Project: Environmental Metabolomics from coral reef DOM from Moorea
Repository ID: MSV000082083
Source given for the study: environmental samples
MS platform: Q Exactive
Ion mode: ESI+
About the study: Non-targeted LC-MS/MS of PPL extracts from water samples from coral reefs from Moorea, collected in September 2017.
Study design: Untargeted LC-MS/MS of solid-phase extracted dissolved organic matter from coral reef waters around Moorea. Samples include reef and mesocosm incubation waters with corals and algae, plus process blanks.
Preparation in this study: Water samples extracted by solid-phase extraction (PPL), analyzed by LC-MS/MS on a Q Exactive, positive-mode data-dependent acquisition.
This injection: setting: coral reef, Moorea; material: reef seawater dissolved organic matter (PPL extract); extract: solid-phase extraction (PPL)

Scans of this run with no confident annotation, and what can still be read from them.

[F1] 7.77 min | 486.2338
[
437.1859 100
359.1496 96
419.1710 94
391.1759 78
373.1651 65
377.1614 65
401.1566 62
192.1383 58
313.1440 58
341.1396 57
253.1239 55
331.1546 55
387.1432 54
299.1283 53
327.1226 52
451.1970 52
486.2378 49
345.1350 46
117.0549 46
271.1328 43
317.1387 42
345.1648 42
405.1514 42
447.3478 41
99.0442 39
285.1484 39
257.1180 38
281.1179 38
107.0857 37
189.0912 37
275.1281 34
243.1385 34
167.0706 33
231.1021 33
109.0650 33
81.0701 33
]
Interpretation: Ion formula C23H36NO10+; adduct and structure open.
Fragment ions: 486.2378 C23H36NO10+ (precursor) | 451.1970 C23H31O9+ (H2O + NH3 lost) | 419.1710 C22H27O8+ (CH9NO2 lost) | 391.1759 C21H27O7+ (C2H9NO3 lost) | 387.1432 C21H23O7+ (C2H13NO3 lost) | 377.1614 C20H25O7+ | 373.1651 C21H25O6+ | 359.1496 C20H23O6+ | 341.1396 C20H21O5+ | 275.1281 C16H19O4+ | 257.1180 C16H17O3+ | 243.1385 C16H19O2+ | 231.1021 C14H15O3+ | 192.1383 C12H18NO+ | 189.0912 C12H13O2+ | 167.0706 C9H11O3+ | 117.0549 C5H9O3+ | 109.0650 C7H9O+ | 107.0857 C8H11+ | 99.0442 C5H7O2+ | 81.0701 C6H9+

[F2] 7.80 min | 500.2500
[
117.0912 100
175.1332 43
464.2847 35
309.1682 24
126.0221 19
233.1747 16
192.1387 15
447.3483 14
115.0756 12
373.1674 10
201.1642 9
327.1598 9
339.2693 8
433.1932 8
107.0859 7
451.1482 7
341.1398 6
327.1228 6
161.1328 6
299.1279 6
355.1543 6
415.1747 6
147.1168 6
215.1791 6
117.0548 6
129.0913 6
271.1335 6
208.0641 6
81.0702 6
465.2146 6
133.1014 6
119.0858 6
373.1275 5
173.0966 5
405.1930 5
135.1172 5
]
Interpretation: Best ion formula, uncertain: C24H38NO10+. This scan alone may not settle the call.
Fragment ions: 415.1747 C23H27O7+ (CH11NO3 lost) | 355.1543 C21H23O5+ | 271.1335 C17H19O3+ | 233.1747 C12H25O4+ | 215.1791 C16H23+ | 201.1642 C15H21+ | 192.1387 C12H18NO+ | 175.1332 C9H19O3+ | 173.0966 C12H13O+ | 161.1328 C12H17+ | 147.1168 C11H15+ | 135.1172 C10H15+ | 133.1014 C10H13+ | 129.0913 C7H13O2+ | 119.0858 C9H11+ | 117.0912 C6H13O2+ | 117.0548 C5H9O3+ | 115.0756 C6H11O2+ | 107.0859 C8H11+ | 81.0702 C6H9+

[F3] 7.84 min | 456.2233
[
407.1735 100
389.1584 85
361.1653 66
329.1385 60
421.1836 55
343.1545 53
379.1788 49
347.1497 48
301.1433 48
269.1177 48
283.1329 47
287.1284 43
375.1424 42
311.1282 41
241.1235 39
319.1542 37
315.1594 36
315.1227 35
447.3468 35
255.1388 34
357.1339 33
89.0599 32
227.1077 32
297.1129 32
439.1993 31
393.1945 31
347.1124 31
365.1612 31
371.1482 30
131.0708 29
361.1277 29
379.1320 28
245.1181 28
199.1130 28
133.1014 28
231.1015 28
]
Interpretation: C22H34NO9+; most likely C22H30O9 as [M+NH4]+. No structure assigned.

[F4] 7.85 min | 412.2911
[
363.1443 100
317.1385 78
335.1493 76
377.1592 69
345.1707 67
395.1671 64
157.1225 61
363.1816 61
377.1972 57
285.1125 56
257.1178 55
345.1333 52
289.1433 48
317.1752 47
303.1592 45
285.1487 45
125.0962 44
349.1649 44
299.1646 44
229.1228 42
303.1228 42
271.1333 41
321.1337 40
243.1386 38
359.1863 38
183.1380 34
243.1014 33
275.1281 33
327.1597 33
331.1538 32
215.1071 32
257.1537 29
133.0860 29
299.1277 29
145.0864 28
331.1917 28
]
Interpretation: Ion formula C19H42NO8+; adduct and structure open. This scan alone may not settle the call. Some main peaks are unassigned, so the spectrum may be mixed.

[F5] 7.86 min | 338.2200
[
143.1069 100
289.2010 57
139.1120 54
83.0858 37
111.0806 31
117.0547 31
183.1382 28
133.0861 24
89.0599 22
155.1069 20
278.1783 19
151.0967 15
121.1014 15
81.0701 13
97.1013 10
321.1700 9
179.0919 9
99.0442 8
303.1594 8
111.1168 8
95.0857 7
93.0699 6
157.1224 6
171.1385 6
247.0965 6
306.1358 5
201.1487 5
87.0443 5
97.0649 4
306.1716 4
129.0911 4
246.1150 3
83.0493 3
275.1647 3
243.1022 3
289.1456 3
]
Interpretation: Small ions: 171.1385 C10H19O2+, 157.1224 C9H17O2+, 143.1069 C8H15O2+, 139.1120 C9H15O+, 133.0861 C6H13O3+, 121.1014 C9H13+, 117.0547 C5H9O3+, 111.1168 C8H15+, 111.0806 C7H11O+, 99.0442 C5H7O2+, 97.1013 C7H13+, 95.0857 C7H11+, 93.0699 C7H9+, 89.0599 C4H9O2+, 83.0858 C6H11+, 81.0701 C6H9+.

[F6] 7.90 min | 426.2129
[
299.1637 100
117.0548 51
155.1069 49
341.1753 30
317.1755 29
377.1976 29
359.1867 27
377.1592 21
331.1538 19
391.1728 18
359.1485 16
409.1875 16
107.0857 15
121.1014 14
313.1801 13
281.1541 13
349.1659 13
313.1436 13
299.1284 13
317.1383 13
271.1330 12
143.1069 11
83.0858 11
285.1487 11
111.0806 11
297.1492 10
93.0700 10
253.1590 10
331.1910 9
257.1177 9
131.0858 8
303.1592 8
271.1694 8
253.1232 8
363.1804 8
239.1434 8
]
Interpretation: C21H32NO8+; most likely C21H28O8 as [M+NH4]+. No structure assigned. This scan alone may not settle the call.
Fragment ions: 409.1875 C21H29O8+ (NH3 lost) | 377.1592 C20H25O7+ (CH7NO lost) | 363.1804 C20H27O6+ (CH5NO2 lost) | 359.1485 C20H23O6+ (CH9NO2 lost) | 349.1659 C19H25O6+ (C2H7NO2 lost) | 331.1910 C20H27O4+ (CH5NO4 lost) | 331.1538 C19H23O5+ (C2H9NO3 lost) | 317.1755 C19H25O4+ | 317.1383 C18H21O5+ | 313.1801 C20H25O3+ | 313.1436 C19H21O4+ | 303.1592 C18H23O4+ | 299.1637 C19H23O3+ | 299.1284 C18H19O4+ | 297.1492 C19H21O3+ | 285.1487 C18H21O3+ | 281.1541 C19H21O2+ | 271.1694 C18H23O2+ | 253.1590 C18H21O+ | 155.1069 C9H15O2+ | 143.1069 C8H15O2+ | 131.0858 C10H11+ | 121.1014 C9H13+ | 117.0548 C5H9O3+ | 111.0806 C7H11O+ | 107.0857 C8H11+ | 93.0700 C7H9+ | 83.0858 C6H11+

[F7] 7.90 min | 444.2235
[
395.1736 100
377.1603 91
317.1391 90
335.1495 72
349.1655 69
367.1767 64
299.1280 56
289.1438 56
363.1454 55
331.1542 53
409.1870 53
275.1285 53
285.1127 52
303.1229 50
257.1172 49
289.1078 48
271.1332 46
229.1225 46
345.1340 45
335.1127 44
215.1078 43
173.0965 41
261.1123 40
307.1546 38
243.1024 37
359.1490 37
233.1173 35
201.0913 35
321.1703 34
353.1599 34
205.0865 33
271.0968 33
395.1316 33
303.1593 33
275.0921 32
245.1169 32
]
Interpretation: C21H34NO9+; most likely C21H30O9 as [M+NH4]+. No structure assigned.
Fragment ions: 409.1870 C21H29O8+ (H2O + NH3 lost) | 377.1603 C20H25O7+ (CH9NO2 lost) | 367.1767 C19H27O7+ (C2H7NO2 lost) | 363.1454 C19H23O7+ (C2H11NO2 lost) | 359.1490 C20H23O6+ (CH11NO3 lost) | 353.1599 C18H25O7+ (C3H9NO2 lost) | 349.1655 C19H25O6+ (C2H9NO3 lost) | 345.1340 C19H21O6+ (C2H13NO3 lost) | 335.1495 C18H23O6+ | 331.1542 C19H23O5+ | 321.1703 C18H25O5+ | 317.1391 C18H21O5+ | 307.1546 C17H23O5+ | 303.1593 C18H23O4+ | 299.1280 C18H19O4+ | 243.1024 C15H15O3+ | 233.1173 C14H17O3+ | 229.1225 C15H17O2+ | 215.1078 C14H15O2+ | 205.0865 C12H13O3+ | 201.0913 C13H13O2+ | 173.0965 C12H13O+

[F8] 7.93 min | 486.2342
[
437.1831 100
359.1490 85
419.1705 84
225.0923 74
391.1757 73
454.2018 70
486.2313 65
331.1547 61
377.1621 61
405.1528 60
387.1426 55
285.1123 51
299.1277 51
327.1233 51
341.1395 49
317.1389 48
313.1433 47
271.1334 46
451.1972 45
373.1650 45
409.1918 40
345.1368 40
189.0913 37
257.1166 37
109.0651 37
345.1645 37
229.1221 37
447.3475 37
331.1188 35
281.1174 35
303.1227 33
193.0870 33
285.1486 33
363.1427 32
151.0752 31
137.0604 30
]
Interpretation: Ion formula C23H36NO10+; adduct and structure open.

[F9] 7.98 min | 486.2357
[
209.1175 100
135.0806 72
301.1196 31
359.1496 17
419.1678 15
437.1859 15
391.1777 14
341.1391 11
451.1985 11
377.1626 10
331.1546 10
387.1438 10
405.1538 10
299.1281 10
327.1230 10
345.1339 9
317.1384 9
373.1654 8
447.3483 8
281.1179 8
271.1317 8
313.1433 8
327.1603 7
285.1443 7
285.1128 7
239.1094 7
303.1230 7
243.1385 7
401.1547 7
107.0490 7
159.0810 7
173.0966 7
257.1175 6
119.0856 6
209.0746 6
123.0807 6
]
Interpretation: Best ion formula, uncertain: C24H32N5O6+.
Fragment ions: 451.1985 C24H27N4O5+ (H2O + NH3 lost) | 391.1777 C22H23N4O3+ (C2H9NO3 lost) | 359.1496 C20H23O6+ | 345.1339 C19H21O6+ | 341.1391 C20H21O5+ | 331.1546 C19H23O5+ | 327.1230 C19H19O5+ | 317.1384 C18H21O5+ | 313.1433 C19H21O4+ | 301.1196 C16H17N2O4+ | 299.1281 C18H19O4+ | 285.1443 C13H21N2O5+ | 285.1128 C17H17O4+ | 281.1179 C18H17O3+ | 257.1175 C16H17O3+ | 243.1385 C16H19O2+ | 209.1175 C12H17O3+ | 173.0966 C12H13O+ | 159.0810 C11H11O+ | 135.0806 C9H11O+ | 123.0807 C8H11O+ | 119.0856 C9H11+ | 107.0490 C7H7O+

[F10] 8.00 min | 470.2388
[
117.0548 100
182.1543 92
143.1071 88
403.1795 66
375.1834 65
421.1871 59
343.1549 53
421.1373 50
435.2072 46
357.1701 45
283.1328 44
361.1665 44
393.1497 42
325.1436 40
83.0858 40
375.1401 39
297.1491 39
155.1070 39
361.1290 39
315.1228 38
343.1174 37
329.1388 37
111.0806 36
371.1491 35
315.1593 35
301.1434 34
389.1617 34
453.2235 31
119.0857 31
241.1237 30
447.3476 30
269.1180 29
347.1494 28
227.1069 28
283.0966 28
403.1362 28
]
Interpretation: Best ion formula, uncertain: C23H36NO9+.

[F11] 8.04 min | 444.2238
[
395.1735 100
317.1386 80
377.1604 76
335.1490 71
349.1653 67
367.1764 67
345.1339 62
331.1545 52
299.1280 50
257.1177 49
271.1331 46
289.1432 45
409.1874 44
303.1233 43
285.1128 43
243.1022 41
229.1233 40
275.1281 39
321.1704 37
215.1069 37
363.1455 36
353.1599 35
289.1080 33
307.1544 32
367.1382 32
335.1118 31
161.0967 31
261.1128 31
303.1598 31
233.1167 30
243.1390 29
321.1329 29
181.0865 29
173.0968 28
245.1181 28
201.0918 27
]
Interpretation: C21H34NO9+; most likely C21H30O9 as [M+NH4]+. No structure assigned.
Fragment ions: 409.1874 C21H29O8+ (H2O + NH3 lost) | 377.1604 C20H25O7+ (CH9NO2 lost) | 367.1764 C19H27O7+ (C2H7NO2 lost) | 367.1382 C18H23O8+ (C3H11NO lost) | 363.1455 C19H23O7+ (C2H11NO2 lost) | 353.1599 C18H25O7+ (C3H9NO2 lost) | 349.1653 C19H25O6+ (C2H9NO3 lost) | 345.1339 C19H21O6+ (C2H13NO3 lost) | 335.1490 C18H23O6+ | 331.1545 C19H23O5+ | 321.1704 C18H25O5+ | 317.1386 C18H21O5+ | 307.1544 C17H23O5+ | 303.1598 C18H23O4+ | 299.1280 C18H19O4+ | 243.1390 C16H19O2+ | 243.1022 C15H15O3+ | 233.1167 C14H17O3+ | 229.1233 C15H17O2+ | 215.1069 C14H15O2+ | 201.0918 C13H13O2+ | 181.0865 C10H13O3+ | 173.0968 C12H13O+ | 161.0967 C11H13O+

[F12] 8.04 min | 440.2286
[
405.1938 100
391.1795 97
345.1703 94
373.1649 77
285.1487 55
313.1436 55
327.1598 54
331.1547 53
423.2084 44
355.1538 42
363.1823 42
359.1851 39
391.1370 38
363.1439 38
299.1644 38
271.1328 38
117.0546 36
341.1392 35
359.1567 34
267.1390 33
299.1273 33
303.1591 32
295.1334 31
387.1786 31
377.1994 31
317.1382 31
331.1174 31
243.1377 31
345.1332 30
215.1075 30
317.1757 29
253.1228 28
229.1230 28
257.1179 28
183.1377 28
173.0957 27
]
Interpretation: C22H34NO8+; most likely C22H30O8 as [M+NH4]+. No structure assigned.
Fragment ions: 373.1649 C21H25O6+ (CH9NO2 lost) | 363.1439 C19H23O7+ (C3H11NO lost) | 359.1851 C21H27O5+ (CH7NO3 lost) | 355.1538 C21H23O5+ (CH11NO3 lost) | 345.1703 C20H25O5+ (C2H9NO3 lost) | 345.1332 C19H21O6+ (C3H13NO2 lost) | 341.1392 C20H21O5+ (C2H13NO3 lost) | 331.1547 C19H23O5+ | 327.1598 C20H23O4+ | 317.1757 C19H25O4+ | 313.1436 C19H21O4+ | 303.1591 C18H23O4+ | 299.1644 C19H23O3+ | 295.1334 C19H19O3+ | 243.1377 C16H19O2+ | 229.1230 C15H17O2+ | 215.1075 C14H15O2+ | 183.1377 C11H19O2+ | 173.0957 C12H13O+ | 117.0546 C5H9O3+

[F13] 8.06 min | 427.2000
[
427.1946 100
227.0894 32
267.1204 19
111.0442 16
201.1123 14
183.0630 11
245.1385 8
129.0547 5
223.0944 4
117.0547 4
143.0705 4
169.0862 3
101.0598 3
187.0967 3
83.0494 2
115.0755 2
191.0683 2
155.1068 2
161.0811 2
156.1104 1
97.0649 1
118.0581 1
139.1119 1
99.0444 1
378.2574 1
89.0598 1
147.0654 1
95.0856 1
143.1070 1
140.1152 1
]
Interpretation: Small ions: 161.0811 C7H13O4+, 155.1068 C9H15O2+, 143.0705 C7H11O3+, 129.0547 C6H9O3+, 117.0547 C5H9O3+, 115.0755 C6H11O2+, 111.0442 C6H7O2+, 101.0598 C5H9O2+, 83.0494 C5H7O+.

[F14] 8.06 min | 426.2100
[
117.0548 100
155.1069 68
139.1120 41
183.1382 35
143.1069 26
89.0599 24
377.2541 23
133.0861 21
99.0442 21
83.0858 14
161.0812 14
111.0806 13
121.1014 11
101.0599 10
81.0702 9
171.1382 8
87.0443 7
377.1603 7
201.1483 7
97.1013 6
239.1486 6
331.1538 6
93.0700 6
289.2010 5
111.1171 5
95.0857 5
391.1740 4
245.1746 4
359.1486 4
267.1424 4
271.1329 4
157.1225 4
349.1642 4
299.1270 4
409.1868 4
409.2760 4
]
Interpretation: Best ion formula, uncertain: C19H33NNaO8+. Another ion of the same compound would help confirm this.
Fragment ions: 331.1538 C19H23O5+ (H10NNaO3 lost) | 289.2010 C15H29O5+ | 245.1746 C13H25O4+ | 239.1486 C10H23O6+ | 201.1483 C11H21O3+ | 183.1382 C11H19O2+ | 171.1382 C10H19O2+ | 161.0812 C7H13O4+ | 155.1069 C9H15O2+ | 143.1069 C8H15O2+ | 139.1120 C9H15O+ | 133.0861 C6H13O3+ | 121.1014 C9H13+ | 117.0548 C5H9O3+ | 111.1171 C8H15+ | 111.0806 C7H11O+ | 101.0599 C5H9O2+ | 99.0442 C5H7O2+ | 97.1013 C7H13+ | 95.0857 C7H11+ | 93.0700 C7H9+ | 89.0599 C4H9O2+ | 87.0443 C4H7O2+ | 83.0858 C6H11+ | 81.0702 C6H9+

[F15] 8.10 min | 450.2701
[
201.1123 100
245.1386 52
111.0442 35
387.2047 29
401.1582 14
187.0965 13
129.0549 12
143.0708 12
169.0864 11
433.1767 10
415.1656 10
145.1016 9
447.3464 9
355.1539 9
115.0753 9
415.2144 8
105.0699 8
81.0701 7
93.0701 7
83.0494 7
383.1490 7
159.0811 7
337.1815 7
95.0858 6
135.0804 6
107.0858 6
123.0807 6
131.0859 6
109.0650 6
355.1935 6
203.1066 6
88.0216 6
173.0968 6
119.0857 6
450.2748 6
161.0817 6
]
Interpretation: Best ion formula, uncertain: C21H40NO9+.
Fragment ions: 450.2748 C21H40NO9+ (precursor) | 245.1386 C12H21O5+ | 203.1066 C13H15O2+ | 201.1123 C10H17O4+ | 187.0965 C9H15O4+ | 173.0968 C12H13O+ | 169.0864 C9H13O3+ | 161.0817 C7H13O4+ | 159.0811 C11H11O+ | 145.1016 C11H13+ | 143.0708 C7H11O3+ | 135.0804 C9H11O+ | 131.0859 C10H11+ | 129.0549 C6H9O3+ | 123.0807 C8H11O+ | 119.0857 C9H11+ | 115.0753 C6H11O2+ | 111.0442 C6H7O2+ | 109.0650 C7H9O+ | 107.0858 C8H11+ | 105.0699 C8H9+ | 95.0858 C7H11+ | 93.0701 C7H9+ | 83.0494 C5H7O+ | 81.0701 C6H9+

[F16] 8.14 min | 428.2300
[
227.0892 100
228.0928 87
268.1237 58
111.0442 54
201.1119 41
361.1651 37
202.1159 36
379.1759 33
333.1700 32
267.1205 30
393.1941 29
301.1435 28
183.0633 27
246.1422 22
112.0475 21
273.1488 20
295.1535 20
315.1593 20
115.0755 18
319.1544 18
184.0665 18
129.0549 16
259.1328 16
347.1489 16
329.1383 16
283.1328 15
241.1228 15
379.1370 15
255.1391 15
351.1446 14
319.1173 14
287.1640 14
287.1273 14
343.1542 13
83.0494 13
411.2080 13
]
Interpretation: C21H34NO8+; most likely C21H30O8 as [M+NH4]+. No structure assigned. This scan alone may not settle the call.
Fragment ions: 379.1759 C20H27O7+ (CH7NO lost) | 361.1651 C20H25O6+ (CH9NO2 lost) | 351.1446 C18H23O7+ (C3H11NO lost) | 347.1489 C19H23O6+ (C2H11NO2 lost) | 343.1542 C20H23O5+ (CH11NO3 lost) | 333.1700 C19H25O5+ (C2H9NO3 lost) | 329.1383 C19H21O5+ (C2H13NO3 lost) | 319.1544 C18H23O5+ | 315.1593 C19H23O4+ | 301.1435 C18H21O4+ | 287.1640 C18H23O3+ | 283.1328 C18H19O3+ | 228.0928 C18H12+• | 201.1119 C10H17O4+ | 129.0549 C6H9O3+ | 115.0755 C6H11O2+ | 111.0442 C6H7O2+ | 83.0494 C5H7O+
